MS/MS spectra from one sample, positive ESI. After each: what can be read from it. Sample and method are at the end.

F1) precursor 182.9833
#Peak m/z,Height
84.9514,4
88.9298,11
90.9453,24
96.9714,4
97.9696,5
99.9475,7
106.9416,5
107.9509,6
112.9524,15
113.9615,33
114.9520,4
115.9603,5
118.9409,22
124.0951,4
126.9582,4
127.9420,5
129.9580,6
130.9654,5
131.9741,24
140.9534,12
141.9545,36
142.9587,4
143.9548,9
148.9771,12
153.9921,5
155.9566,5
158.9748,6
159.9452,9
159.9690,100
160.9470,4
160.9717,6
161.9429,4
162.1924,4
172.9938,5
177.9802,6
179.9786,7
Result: Reads as inorganic or metal-containing ion. Retention 10.7 min.

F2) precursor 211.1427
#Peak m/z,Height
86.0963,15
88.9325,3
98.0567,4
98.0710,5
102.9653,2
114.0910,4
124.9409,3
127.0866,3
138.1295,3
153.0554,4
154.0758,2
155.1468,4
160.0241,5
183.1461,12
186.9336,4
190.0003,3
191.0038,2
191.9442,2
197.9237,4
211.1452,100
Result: Composition C11H19N2O2+; not identified further. This scan alone may not settle the call. Retention 10.8 min.

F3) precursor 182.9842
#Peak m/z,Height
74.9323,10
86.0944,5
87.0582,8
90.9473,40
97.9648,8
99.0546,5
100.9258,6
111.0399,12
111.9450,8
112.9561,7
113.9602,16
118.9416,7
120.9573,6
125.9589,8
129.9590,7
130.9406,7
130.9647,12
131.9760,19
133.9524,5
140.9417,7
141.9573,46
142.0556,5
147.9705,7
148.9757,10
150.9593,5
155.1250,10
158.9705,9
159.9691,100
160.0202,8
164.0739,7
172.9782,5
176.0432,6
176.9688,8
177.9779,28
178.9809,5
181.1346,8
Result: Reads as inorganic or metal-containing ion. Retention 11.2 min.

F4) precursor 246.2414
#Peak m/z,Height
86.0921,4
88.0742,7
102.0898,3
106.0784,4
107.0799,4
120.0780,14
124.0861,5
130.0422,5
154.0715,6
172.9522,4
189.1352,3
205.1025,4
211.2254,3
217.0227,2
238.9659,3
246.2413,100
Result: Composition C14H32NO2+; not identified further. This scan alone may not settle the call. Retention 11.4 min.

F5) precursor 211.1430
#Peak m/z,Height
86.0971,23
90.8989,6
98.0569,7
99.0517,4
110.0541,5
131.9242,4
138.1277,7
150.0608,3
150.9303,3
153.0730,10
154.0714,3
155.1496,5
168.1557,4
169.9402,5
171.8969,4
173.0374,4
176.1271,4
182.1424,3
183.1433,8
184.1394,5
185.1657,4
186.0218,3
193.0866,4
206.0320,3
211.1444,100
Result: Composition C11H19N2O2+; not identified further. This scan alone may not settle the call. Retention 11.4 min.

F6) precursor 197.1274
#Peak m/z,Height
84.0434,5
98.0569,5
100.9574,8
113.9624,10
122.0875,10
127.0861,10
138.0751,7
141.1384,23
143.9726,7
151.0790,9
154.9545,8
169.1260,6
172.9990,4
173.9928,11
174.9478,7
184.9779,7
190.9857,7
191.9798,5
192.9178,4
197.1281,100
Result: Ion formula probably C10H17N2O2+. This scan alone may not settle the call. Retention 11.4 min.

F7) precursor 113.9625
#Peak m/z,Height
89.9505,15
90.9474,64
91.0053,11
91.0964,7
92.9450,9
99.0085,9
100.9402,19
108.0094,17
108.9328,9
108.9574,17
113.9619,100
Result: Reads as inorganic or metal-containing ion. Retention 11.5 min.

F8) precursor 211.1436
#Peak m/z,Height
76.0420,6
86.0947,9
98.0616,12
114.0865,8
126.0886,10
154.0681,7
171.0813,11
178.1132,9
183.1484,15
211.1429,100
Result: [M+H]+ of C11H18N2O2; a weak lead is Cyclo(proline-leucine), CC(C)CC1NC(=O)C2CCCN2C1=O or something close to it. Retention 11.9 min.

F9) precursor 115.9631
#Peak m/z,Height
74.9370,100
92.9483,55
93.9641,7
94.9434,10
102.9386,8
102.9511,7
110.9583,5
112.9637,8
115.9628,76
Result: Reads as inorganic or metal-containing ion. Retention 12.1 min.

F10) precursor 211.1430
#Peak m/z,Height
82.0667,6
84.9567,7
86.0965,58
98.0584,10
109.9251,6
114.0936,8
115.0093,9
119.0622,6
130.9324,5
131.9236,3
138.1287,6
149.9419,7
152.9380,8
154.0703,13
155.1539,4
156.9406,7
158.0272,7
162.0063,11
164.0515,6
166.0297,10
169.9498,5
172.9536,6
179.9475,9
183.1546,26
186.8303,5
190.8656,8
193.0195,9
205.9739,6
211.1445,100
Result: Ion formula probably C11H19N2O2+. Retention 12.5 min.

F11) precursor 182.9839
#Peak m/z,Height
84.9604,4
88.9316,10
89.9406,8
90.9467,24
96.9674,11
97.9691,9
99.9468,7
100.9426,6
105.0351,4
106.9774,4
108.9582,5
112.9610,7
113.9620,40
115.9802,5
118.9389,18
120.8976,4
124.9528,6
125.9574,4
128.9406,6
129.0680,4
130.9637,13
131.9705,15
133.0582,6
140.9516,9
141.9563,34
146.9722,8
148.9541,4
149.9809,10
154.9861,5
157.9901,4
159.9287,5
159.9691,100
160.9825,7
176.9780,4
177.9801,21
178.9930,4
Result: Reads as inorganic or metal-containing ion. Retention 12.6 min.

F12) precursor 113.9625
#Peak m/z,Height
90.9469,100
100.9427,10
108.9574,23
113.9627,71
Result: Reads as inorganic or metal-containing ion. This scan alone may not settle the call. Retention 12.7 min.

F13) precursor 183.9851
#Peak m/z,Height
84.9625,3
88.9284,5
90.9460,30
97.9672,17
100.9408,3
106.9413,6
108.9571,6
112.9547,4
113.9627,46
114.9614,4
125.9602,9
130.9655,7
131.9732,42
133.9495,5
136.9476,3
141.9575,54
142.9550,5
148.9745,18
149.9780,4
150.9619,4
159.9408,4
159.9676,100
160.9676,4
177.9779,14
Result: Reads as inorganic or metal-containing ion. Retention 12.7 min.

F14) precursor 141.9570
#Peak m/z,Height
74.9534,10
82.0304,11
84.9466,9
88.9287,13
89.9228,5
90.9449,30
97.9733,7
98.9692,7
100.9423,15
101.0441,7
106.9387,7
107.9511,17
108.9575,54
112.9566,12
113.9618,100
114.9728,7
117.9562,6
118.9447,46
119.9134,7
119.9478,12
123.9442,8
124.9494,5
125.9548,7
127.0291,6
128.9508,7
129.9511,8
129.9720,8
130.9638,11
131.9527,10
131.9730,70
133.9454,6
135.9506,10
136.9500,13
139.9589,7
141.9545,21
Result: Reads as inorganic or metal-containing ion. Retention 12.7 min.

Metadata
Organism listed for the study: Escherichia coli
Acquired on: maXis 4G
Run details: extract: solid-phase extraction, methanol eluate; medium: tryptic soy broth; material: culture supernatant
Project: AMG Bloom Attack
